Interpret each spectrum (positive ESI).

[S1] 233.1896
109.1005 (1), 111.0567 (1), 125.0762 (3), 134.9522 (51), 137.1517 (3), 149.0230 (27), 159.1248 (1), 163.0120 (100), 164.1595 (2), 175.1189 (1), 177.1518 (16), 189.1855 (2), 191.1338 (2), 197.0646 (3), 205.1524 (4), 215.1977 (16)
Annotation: The ion is C16H25O+. This scan alone may not settle the call. Some main peaks are unassigned, so the spectrum may be mixed. Eluted at 15.0 min.

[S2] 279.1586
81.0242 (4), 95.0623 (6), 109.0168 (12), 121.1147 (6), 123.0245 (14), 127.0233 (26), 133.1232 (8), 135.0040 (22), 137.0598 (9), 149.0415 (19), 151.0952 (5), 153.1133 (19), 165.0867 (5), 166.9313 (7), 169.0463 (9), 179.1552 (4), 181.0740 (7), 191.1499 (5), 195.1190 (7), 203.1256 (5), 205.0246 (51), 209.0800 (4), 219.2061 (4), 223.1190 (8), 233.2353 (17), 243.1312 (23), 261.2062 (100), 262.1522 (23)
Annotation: Tentative composition C16H23O4+. Some main peaks are unassigned, so the spectrum may be mixed. Eluted at 15.0 min.

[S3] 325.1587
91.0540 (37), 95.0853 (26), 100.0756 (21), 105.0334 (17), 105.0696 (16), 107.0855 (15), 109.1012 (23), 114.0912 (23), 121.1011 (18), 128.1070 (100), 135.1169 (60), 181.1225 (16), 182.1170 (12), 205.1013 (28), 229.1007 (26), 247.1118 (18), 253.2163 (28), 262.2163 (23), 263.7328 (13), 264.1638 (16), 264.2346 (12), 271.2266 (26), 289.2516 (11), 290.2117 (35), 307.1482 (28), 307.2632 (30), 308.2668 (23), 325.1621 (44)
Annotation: Tentative composition C24H21O+. This scan alone may not settle the call. Eluted at 15.2 min.

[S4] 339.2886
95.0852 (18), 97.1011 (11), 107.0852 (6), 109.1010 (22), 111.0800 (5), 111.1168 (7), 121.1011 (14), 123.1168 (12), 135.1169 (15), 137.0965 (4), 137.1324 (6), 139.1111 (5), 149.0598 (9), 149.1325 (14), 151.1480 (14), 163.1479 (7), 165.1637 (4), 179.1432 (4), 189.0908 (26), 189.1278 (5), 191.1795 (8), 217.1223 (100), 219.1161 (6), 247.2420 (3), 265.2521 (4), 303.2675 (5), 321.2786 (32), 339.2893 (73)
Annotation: The ion is C21H39O3+. (p = 0.99). Eluted at 15.2 min.
Assigned peaks: 95.0852 C7H11+; 97.1011 C7H13+; 107.0852 C8H11+; 109.1010 C8H13+; 111.0800 C7H11O+; 111.1168 C8H15+; 121.1011 C9H13+; 123.1168 C9H15+; 135.1169 C10H15+; 137.1324 C10H17+; 139.1111 C9H15O+; 149.1325 C11H17+ (loss of C10H22O3); 151.1480 C11H19+ (loss of C10H20O3); 163.1479 C12H19+ (loss of C9H20O3); 165.1637 C12H21+ (loss of C9H18O3); 191.1795 C14H23+ (loss of C7H16O3); 303.2675 C21H35O+ (loss of 2 H2O); 321.2786 C21H37O2+ (loss of H2O); 339.2893 precursor

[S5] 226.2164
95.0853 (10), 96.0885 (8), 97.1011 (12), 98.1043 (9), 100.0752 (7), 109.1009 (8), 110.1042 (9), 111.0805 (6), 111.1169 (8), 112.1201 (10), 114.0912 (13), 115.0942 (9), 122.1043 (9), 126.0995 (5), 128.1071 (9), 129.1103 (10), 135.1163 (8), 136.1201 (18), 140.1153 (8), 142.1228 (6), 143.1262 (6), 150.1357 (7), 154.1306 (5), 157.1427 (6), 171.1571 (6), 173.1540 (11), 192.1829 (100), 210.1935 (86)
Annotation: The ion is C14H28NO+. This scan alone may not settle the call. Some main peaks are unassigned, so the spectrum may be mixed. Eluted at 15.4 min.

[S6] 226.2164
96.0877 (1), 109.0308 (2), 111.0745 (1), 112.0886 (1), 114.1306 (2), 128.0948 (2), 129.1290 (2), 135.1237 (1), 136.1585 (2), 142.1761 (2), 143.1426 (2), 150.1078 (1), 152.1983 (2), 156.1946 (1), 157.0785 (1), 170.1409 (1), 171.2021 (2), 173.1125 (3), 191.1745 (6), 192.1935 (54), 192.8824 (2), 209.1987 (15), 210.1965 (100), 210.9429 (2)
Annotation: The ion is C14H28NO+. This scan alone may not settle the call. Eluted at 15.5 min.

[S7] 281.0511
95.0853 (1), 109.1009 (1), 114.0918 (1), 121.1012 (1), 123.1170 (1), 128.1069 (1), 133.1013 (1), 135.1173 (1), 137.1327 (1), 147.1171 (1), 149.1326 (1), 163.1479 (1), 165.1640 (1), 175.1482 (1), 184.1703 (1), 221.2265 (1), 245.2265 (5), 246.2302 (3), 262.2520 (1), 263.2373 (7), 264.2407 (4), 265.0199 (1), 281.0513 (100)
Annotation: Not annotated. Eluted at 15.7 min.

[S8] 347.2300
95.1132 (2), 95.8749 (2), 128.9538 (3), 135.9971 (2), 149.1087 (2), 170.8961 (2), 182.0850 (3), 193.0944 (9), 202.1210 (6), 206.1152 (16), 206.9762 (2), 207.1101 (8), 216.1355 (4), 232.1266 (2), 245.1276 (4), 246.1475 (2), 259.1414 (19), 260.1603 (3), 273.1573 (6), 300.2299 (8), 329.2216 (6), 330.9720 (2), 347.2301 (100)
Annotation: Likely formula C18H32N2O3 ([M+Na]+, ion C18H32N2NaO3+). This scan alone may not settle the call. (p = 0.91). Eluted at 16.1 min.
Assigned peaks: 193.0944 C8H14N2NaO2+ (loss of C10H18O); 202.1210 C11H17NNaO+ (loss of C7H15NO2); 206.1152 C10H17NNaO2+ (loss of C8H15NO); 207.1101 C9H16N2NaO2+ (loss of C9H16O); 216.1355 C12H19NNaO+ (loss of C6H13NO2); 259.1414 C13H20N2NaO2+ (loss of C5H12O); 273.1573 C14H22N2NaO2+ (loss of C4H10O); 347.2301 precursor

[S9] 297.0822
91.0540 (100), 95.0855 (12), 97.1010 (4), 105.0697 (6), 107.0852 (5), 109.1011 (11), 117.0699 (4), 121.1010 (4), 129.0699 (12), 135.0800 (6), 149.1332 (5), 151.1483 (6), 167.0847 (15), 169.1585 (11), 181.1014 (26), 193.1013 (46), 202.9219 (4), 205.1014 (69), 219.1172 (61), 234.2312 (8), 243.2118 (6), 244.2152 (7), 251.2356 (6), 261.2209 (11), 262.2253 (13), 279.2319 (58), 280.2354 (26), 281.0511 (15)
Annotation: Low-mass fragments fit 95.0855 C7H11+, 91.0540 C7H7+. Possible markers: 91.0540 (benzyl or tropylium). Eluted at 16.3 min.

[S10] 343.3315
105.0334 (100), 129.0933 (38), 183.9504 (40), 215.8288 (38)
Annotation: Tentative composition C20H43N2O2+. Eluted at 16.3 min.

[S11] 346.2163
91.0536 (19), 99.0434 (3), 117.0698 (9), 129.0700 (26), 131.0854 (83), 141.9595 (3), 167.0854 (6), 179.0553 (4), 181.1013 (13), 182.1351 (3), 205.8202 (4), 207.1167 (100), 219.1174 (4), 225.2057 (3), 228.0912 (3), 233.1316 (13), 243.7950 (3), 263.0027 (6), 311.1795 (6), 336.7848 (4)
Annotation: Tentative composition C24H28NO+. (p = 0.82). Eluted at 16.4 min.
Assigned peaks: 91.0536 C7H7+; 117.0698 C9H9+; 129.0700 C10H9+; 131.0854 C10H11+; 167.0854 C13H11+ (loss of C11H17NO); 181.1013 C14H13+ (loss of C10H15NO); 207.1167 C16H15+ (loss of C8H13NO); 233.1316 C18H17+ (loss of C6H11NO); 311.1795 C24H23+ (loss of H2O + NH3)

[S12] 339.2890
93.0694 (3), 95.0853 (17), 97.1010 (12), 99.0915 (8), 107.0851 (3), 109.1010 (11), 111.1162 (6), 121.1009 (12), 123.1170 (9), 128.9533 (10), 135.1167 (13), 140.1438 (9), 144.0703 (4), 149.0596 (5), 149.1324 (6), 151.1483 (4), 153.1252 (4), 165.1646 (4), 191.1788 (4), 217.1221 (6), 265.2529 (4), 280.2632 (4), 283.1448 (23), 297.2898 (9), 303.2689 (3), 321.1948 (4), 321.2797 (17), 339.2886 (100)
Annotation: The ion is C21H39O3+. (p = 1.00). Eluted at 16.4 min.
Assigned peaks: 93.0694 C7H9+; 95.0853 C7H11+; 97.1010 C7H13+; 107.0851 C8H11+; 109.1010 C8H13+; 111.1162 C8H15+; 121.1009 C9H13+; 123.1170 C9H15+; 135.1167 C10H15+; 149.1324 C11H17+ (loss of C10H22O3); 151.1483 C11H19+ (loss of C10H20O3); 165.1646 C12H21+ (loss of C9H18O3); 191.1788 C14H23+ (loss of C7H16O3); 265.2529 C18H33O+ (loss of C3H6O2); 303.2689 C21H35O+ (loss of 2 H2O); 321.2797 C21H37O2+ (loss of H2O); 339.2886 precursor

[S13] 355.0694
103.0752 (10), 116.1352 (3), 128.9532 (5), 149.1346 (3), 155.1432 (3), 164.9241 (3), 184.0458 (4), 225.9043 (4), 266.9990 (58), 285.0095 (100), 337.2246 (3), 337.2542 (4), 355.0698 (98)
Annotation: Reads as siloxane background ion. (p = 0.95). Eluted at 16.7 min.

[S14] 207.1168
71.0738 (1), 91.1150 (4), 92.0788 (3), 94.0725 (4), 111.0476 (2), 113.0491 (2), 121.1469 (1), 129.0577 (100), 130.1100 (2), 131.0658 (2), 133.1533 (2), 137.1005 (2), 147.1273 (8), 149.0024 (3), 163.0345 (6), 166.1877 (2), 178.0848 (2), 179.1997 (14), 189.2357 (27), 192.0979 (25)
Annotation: The ion is C16H15+. This scan alone may not settle the call. Some main peaks are unassigned, so the spectrum may be mixed. Eluted at 17.0 min.

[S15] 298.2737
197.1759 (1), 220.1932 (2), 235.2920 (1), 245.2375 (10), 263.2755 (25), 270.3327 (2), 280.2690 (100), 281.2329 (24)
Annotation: Tentative composition C18H36NO2+. Some main peaks are unassigned, so the spectrum may be mixed. Eluted at 17.2 min.

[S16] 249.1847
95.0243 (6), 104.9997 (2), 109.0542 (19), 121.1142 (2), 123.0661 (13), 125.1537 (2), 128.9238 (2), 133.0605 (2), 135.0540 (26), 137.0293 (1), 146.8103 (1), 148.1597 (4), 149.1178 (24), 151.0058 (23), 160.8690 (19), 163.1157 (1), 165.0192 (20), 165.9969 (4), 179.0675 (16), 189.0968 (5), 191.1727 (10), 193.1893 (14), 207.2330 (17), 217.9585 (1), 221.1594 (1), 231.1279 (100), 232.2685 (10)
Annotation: The ion is C16H25O2+. This scan alone may not settle the call. Some main peaks are unassigned, so the spectrum may be mixed. Eluted at 17.4 min.

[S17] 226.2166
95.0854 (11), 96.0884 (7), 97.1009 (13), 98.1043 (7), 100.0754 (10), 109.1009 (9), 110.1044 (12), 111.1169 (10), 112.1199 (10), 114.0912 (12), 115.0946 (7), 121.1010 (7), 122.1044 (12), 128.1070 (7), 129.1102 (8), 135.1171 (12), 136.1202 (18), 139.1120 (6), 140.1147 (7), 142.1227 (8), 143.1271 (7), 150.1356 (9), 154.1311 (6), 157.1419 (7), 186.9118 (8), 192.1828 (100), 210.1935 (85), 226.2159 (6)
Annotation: The ion is C14H28NO+. This scan alone may not settle the call. Some main peaks are unassigned, so the spectrum may be mixed. Eluted at 17.4 min.

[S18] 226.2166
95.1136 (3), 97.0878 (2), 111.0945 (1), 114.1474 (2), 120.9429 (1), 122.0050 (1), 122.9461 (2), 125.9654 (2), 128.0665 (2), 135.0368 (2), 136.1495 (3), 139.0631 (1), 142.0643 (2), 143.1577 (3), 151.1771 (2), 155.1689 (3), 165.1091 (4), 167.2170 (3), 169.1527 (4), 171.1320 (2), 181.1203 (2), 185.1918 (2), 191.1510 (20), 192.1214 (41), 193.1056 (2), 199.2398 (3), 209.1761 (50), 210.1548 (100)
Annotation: Tentative composition C14H28NO+. This scan alone may not settle the call. Some main peaks are unassigned, so the spectrum may be mixed. Eluted at 17.4 min.

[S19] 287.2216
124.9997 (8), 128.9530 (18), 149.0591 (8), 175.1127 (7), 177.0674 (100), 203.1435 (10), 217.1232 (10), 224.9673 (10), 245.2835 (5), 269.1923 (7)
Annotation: Tentative composition C16H31O4+. This scan alone may not settle the call. Eluted at 17.5 min.

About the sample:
Sample origin: Homo sapiens
Acquired on: LTQ Orbitrap Velos
Preparation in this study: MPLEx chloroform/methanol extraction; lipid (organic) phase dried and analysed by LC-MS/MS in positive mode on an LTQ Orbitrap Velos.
Time: 3 hours
Method: lipidomics, positive mode
Treatment: icMERS-CoV infection
Material: Calu-3 2B4 cells
Dataset: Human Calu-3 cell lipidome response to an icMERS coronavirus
